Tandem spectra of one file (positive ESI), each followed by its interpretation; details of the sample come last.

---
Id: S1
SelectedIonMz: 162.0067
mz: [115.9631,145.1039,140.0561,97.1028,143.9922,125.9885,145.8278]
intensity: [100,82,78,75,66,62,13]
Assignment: Likely inorganic or metal-containing ion. This scan alone may not settle the call. Confidence 0.68. tR 3.8 min.

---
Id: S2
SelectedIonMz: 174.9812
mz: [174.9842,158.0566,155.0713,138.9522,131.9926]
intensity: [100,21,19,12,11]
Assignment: Likely inorganic or metal-containing ion. This scan alone may not settle the call. Confidence 0.56. tR 3.5 min.

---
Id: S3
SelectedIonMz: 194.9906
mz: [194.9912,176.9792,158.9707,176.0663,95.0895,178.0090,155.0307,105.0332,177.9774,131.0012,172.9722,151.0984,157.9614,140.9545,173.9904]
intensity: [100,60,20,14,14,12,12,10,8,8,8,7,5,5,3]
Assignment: Tentative composition C6H4NaO6+. This scan alone may not settle the call. tR 3.5 min.

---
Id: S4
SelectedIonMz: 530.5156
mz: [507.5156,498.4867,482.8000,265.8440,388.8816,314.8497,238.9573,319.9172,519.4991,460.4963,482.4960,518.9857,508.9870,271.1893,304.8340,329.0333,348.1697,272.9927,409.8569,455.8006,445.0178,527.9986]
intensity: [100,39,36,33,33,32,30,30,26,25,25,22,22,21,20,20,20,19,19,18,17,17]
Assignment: Tentative composition C32H68NO4+. Some main peaks are unassigned, so the spectrum may be mixed. tR 3.6 min.

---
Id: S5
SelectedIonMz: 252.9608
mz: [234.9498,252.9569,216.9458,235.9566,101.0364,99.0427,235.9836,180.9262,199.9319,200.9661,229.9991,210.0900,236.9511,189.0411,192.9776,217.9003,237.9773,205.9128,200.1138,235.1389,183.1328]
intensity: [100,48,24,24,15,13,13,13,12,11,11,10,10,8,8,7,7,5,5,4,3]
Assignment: Likely inorganic or metal-containing ion. This scan alone may not settle the call. Confidence 0.76. tR 3.5 min.

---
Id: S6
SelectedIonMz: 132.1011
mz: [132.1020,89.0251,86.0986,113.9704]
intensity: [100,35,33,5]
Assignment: Tentative composition C6H14NO2+. tR 3.8 min.

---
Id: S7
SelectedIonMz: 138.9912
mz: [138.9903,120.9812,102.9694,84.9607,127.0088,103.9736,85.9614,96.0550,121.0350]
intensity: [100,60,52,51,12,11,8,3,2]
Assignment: Likely calcium adduct ion: CaCH7O5+. Confidence 0.79. tR 3.5 min.

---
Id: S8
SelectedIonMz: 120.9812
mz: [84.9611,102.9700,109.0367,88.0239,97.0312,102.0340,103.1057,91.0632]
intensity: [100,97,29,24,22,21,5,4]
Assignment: Likely inorganic or metal-containing ion. This scan alone may not settle the call. Confidence 0.75. tR 3.8 min.

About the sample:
Acquired on: maXis
Study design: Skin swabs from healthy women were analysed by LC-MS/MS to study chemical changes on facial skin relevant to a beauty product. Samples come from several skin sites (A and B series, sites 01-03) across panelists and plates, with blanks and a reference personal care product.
Sample metadata: run type: pooled QC; method: C18 reverse phase, ESI positive, maXis
Project: Shiseido skin samples
Repository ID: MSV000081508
